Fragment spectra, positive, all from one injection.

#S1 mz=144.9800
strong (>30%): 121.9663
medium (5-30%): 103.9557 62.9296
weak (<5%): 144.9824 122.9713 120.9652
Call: Reads as inorganic or metal-containing ion. This scan alone may not settle the call. Retention time: 11.8 min.

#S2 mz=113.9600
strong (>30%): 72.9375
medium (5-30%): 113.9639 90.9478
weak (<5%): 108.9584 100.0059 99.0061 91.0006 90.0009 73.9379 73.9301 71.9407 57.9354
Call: Reads as inorganic or metal-containing ion. Retention time: 11.9 min.

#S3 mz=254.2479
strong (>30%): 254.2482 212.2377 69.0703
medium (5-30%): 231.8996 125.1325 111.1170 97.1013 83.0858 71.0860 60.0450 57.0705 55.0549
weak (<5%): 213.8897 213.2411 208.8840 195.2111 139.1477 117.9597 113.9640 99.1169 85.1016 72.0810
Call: Likely formula C16H31NO ([M+H]+, ion C16H32NO+). Retention time: 11.8 min.
Peak assignments: 254.2482 = C16H32NO+ (precursor); 212.2377 = C14H30N+ (loss of C2H2O); 125.1325 = C9H17+; 111.1170 = C8H15+; 97.1013 = C7H13+; 85.1016 = C6H13+; 83.0858 = C6H11+; 72.0810 = C4H10N+; 71.0860 = C5H11+; 69.0703 = C5H9+; 60.0450 = C2H6NO+; 57.0705 = C4H9+; 55.0549 = C4H7+

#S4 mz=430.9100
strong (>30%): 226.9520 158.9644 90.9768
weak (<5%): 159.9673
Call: Reads as inorganic or metal-containing ion. Retention time: 11.8 min.

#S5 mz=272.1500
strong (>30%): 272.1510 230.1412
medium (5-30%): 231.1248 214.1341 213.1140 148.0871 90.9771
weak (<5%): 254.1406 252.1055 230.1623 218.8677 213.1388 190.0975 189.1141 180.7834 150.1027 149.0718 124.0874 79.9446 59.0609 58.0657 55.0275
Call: Tentative composition C14H18N5O+. This ion alone may not settle the call. Retention time: 11.8 min.
Peak assignments: 272.1510 = C14H18N5O+ (precursor); 254.1406 = C14H16N5+ (loss of H2O); 231.1248 = C12H15N4O+ (loss of C2H3N); 230.1412 = C12H16N5+ (loss of C2H2O); 214.1341 = C13H16N3+ (loss of CH2N2O); 213.1140 = C12H13N4+ (loss of C2H5NO); 190.0975 = C10H12N3O+ (loss of C4H6N2); 189.1141 = C10H13N4+ (loss of C4H5NO); 150.1027 = C8H12N3+; 149.0718 = C8H9N2O+; 148.0871 = C8H10N3+; 124.0874 = C6H10N3+; 59.0609 = C2H7N2+; 58.0657 = C3H8N+

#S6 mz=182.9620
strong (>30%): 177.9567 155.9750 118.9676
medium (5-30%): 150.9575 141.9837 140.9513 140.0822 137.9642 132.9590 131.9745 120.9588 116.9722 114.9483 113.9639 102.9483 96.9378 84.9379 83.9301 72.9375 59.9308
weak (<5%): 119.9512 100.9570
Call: Reads as inorganic or metal-containing ion. Retention time: 11.9 min.

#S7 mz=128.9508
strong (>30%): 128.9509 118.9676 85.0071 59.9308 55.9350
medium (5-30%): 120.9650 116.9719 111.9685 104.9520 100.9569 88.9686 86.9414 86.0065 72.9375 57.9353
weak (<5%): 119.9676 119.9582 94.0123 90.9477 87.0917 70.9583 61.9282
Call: Reads as inorganic or metal-containing ion. Retention time: 11.9 min.

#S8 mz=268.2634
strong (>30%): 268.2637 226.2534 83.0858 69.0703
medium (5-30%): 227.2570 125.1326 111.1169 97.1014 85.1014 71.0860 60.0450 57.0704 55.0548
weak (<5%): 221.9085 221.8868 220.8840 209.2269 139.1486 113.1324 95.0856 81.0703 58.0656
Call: Tentative composition C17H34NO+. Retention time: 11.9 min.
Peak assignments: 268.2637 = C17H34NO+ (precursor); 226.2534 = C15H32N+ (loss of C2H2O); 139.1486 = C10H19+; 125.1326 = C9H17+; 111.1169 = C8H15+; 97.1014 = C7H13+; 85.1014 = C6H13+; 83.0858 = C6H11+; 71.0860 = C5H11+; 69.0703 = C5H9+; 60.0450 = C2H6NO+; 57.0704 = C4H9+; 55.0548 = C4H7+

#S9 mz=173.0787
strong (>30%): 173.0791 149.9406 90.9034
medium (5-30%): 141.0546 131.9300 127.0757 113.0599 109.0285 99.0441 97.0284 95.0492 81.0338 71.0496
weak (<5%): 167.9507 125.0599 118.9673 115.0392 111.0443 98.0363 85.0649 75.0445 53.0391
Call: Reads as inorganic or metal-containing ion. This scan alone may not settle the call. Retention time: 11.8 min.

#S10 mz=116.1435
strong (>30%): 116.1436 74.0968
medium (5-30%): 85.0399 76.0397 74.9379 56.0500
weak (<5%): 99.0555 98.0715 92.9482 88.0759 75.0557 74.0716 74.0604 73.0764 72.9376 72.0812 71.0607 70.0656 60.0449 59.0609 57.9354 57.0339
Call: Likely formula C7H17N ([M+H]+, ion C7H18N+). Retention time: 11.8 min.

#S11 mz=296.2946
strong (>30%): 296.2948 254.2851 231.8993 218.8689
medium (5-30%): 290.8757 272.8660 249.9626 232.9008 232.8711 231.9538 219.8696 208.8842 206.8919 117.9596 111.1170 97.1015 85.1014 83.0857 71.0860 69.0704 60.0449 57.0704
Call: Reads as inorganic or metal-containing ion. This scan alone may not settle the call. Retention time: 11.9 min.

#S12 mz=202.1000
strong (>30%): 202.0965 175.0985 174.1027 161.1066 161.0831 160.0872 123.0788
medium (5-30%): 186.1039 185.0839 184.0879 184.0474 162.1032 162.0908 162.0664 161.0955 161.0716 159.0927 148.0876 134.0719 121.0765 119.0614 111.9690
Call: Low-mass fragments fit 162.1032 C9H12N3+, 121.0765 C7H9N2+. Retention time: 11.8 min.

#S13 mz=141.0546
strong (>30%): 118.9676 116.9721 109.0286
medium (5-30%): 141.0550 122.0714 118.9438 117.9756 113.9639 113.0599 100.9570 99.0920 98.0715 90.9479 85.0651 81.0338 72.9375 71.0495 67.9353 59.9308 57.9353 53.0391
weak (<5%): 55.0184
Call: Likely formula C7H8O3 ([M+H]+, ion C7H9O3+). Much of the strong signal is not assigned to this ion. Retention time: 11.8 min.

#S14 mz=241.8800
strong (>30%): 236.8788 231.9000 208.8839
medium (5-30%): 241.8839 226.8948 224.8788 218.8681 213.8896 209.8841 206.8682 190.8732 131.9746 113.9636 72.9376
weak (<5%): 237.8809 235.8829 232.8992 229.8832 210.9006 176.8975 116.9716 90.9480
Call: Reads as inorganic or metal-containing ion. Retention time: 11.9 min.

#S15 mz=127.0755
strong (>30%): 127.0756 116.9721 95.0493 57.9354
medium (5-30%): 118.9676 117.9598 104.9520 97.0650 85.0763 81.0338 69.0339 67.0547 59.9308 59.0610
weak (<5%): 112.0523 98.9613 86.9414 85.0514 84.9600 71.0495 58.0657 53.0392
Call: Tentative composition C7H11O2+. May be an in-source fragment. Retention time: 11.9 min.

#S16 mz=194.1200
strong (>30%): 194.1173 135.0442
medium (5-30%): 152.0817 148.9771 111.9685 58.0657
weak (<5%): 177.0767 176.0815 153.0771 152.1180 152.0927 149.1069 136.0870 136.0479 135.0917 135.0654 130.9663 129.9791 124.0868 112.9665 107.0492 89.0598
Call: Likely formula C11H15NO2 ([M+H]+, ion C11H16NO2+). Retention time: 11.9 min.
Peak assignments: 194.1173 = C11H16NO2+ (precursor); 135.0442 = C8H7O2+ (loss of C3H9N); 107.0492 = C7H7O+ (loss of C4H9NO); 58.0657 = C3H8N+

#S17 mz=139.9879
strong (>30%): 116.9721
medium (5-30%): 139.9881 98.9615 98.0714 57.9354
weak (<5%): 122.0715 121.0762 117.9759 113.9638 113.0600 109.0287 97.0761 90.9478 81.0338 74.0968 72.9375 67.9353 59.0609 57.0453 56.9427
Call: Likely nickel adduct ion: NiC4H6N2+. Retention time: 11.8 min.

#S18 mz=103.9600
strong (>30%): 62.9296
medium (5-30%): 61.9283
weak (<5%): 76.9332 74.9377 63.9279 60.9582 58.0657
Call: Reads as inorganic or metal-containing ion. Retention time: 11.9 min.

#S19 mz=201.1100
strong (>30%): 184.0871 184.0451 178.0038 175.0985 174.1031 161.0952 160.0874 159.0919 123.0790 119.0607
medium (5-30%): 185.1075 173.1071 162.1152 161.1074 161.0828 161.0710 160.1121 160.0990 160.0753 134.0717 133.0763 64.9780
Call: Low-mass fragments fit 134.0717 C7H8N3+, 133.0763 C8H9N2+, 119.0607 C7H7N2+. Retention time: 11.8 min.

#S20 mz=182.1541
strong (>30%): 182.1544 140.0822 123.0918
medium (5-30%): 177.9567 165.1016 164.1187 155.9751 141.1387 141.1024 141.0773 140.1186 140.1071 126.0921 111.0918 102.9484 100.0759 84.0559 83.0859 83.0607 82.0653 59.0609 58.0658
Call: Tentative composition C11H20NO+. Retention time: 11.8 min.

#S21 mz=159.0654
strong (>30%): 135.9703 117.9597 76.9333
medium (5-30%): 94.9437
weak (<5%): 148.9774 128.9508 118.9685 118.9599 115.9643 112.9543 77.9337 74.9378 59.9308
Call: Reads as inorganic or metal-containing ion. Retention time: 11.9 min.

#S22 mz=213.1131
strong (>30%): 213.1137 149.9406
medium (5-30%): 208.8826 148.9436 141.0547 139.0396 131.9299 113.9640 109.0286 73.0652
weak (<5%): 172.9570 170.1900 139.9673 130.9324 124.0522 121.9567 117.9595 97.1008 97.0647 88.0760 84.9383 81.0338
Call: The ion is C11H17O4+. This scan alone may not settle the call. Retention time: 11.9 min.

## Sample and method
Organism or sample type: Homo sapiens
Instrument: Q Exactive
Study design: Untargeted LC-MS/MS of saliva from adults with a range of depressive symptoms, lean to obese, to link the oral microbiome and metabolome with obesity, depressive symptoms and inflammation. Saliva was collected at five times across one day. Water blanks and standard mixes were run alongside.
Sample metadata: extract: 80% methanol; material: saliva; time: 19:00 h
Dataset: SEED - Saliva Dataset
